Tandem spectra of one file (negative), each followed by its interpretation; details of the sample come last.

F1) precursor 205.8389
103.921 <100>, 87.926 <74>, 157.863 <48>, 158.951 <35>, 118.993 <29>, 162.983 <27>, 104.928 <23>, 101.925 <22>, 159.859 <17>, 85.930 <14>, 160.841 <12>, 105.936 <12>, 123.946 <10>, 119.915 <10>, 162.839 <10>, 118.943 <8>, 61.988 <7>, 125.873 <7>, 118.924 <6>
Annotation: Likely inorganic or metal-containing ion. The spectrum may be mixed. Retention 13 s. CE 40.

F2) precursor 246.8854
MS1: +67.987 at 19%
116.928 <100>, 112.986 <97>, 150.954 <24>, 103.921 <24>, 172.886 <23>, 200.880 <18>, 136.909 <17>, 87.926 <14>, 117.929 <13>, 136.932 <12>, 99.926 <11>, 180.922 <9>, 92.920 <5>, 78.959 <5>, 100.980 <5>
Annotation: Likely inorganic or metal-containing ion. Retention 13 s. CE 40.

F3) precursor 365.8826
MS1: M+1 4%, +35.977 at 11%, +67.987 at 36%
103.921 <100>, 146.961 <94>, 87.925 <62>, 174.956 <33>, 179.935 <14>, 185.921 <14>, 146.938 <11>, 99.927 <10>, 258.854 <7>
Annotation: Likely inorganic or metal-containing ion. Retention 13 s. CE 40.

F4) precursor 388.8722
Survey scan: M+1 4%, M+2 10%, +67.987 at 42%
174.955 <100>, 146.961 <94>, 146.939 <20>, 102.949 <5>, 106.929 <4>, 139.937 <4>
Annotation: Likely inorganic or metal-containing ion. Retention 13 s. CE 40.

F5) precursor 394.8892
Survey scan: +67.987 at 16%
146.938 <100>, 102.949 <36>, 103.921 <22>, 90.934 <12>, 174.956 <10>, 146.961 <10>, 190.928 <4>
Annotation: Likely inorganic or metal-containing ion. Retention 14 s. CE 40.

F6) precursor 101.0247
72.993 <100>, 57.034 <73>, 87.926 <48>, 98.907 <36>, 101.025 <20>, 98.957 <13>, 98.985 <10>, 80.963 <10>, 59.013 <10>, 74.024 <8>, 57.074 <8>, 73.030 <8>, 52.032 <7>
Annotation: Precursor loses C2H4 to 72.993, CO2 to 57.034. The spectrum may be mixed. Retention 13 s. CE 40.

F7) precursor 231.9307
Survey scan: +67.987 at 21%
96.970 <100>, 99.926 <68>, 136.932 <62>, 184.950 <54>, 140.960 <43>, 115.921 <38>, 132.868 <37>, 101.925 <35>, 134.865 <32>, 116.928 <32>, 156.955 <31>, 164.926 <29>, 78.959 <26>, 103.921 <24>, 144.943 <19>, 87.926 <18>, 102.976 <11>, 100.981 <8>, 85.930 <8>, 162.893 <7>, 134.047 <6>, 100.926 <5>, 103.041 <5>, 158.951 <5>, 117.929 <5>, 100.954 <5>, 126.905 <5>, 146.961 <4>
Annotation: Likely inorganic or metal-containing ion. Retention 12 s. CE 40.

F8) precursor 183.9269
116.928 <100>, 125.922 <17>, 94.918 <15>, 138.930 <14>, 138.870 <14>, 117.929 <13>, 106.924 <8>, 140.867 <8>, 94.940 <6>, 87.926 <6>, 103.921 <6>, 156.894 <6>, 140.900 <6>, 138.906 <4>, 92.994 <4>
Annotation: Likely inorganic or metal-containing ion. Retention 12 s. CE 40.

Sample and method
Species: Caenorhabditis elegans
Preparation in this study: Pooled samples resuspended in 120 uL water; HSS T3 UPLC, water/acetonitrile with 0.1% formic acid gradient; Q Exactive Orbitrap, positive and negative, 70-1000 m/z, data-dependent MS/MS.
Treatment: heat shock
Fraction: 4-4.5 min
Method: negative mode
Sample metadata: fractionation: fraction 4-4.5 min
Project: Heatshock response of C. elegans using IROA (II)
Accession: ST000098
